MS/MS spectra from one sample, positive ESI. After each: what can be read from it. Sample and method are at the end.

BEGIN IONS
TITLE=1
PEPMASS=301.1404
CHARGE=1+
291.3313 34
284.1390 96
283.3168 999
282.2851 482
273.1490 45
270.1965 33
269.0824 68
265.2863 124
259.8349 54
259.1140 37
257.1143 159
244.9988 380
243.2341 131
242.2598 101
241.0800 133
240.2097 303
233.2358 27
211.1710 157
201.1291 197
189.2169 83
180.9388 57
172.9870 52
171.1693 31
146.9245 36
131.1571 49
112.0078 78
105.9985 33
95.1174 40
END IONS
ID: Ion formula probably C16H22NaO4+. A better scan would help confirm this. Retention 22.6 min.

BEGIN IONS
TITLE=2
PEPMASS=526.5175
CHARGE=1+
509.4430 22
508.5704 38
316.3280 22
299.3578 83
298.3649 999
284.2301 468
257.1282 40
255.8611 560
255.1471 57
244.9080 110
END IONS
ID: The ion is C33H68NO3+. A better scan would help confirm this. Retention 22.7 min.

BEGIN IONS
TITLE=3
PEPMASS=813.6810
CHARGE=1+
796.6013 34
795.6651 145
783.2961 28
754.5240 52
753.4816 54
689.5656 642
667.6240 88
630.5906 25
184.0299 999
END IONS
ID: A weak lead: SM 42:2;O2, C47H93N2O6P, [M+H]+. A better scan would help confirm this. Estimated probability 0.68. Retention 22.7 min.

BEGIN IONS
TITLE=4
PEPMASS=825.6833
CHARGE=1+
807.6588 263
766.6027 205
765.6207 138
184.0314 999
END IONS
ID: Probably SM 43:3;O2, C48H93N2O6P, as [M+H]+. A better scan would help confirm this. Estimated probability 0.85. Retention 22.6 min.

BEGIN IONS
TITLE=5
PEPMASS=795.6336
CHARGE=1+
795.6356 34 C44H89N2NaO6P+ precursor
737.5648 168
736.5610 444 C41H80NNaO6P+ loss of C3H9N
613.5726 344
612.5688 999
590.5882 28
572.5762 25
184.0734 30
146.9818 167 C2H5NaO4P+
END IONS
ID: Likely formula C44H89N2O6P ([M+Na]+, ion C44H89N2NaO6P+). Class: Sphingolipids. Estimated probability 0.78. Retention 22.5 min.

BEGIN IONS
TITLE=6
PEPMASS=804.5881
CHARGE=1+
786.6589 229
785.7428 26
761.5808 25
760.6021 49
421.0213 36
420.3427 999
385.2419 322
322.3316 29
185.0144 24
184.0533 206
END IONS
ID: Ion formula probably C47H83NO7P+. Retention 22.6 min.

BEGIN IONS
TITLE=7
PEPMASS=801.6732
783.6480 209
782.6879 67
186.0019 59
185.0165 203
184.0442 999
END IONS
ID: A weak lead: SM 41:2;O2, C46H91N2O6P, [M+H]+. What was isolated is the M+2 isotope of that ion. Estimated probability 0.68. Retention 22.6 min.

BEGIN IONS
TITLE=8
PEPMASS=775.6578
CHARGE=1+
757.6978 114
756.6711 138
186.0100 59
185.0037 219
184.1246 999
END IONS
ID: A weak lead: SM 39:1;O2, C44H89N2O6P, [M+H]+. What was isolated is the M+2 isotope of that ion. Estimated probability 0.67. Retention 22.5 min.

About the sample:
Organism or sample type: Homo sapiens
Run details: method: LC-MS positive mode, Orbitrap Velos, CSH column; material: plasma; extract: modified Folch chloroform/methanol
Project: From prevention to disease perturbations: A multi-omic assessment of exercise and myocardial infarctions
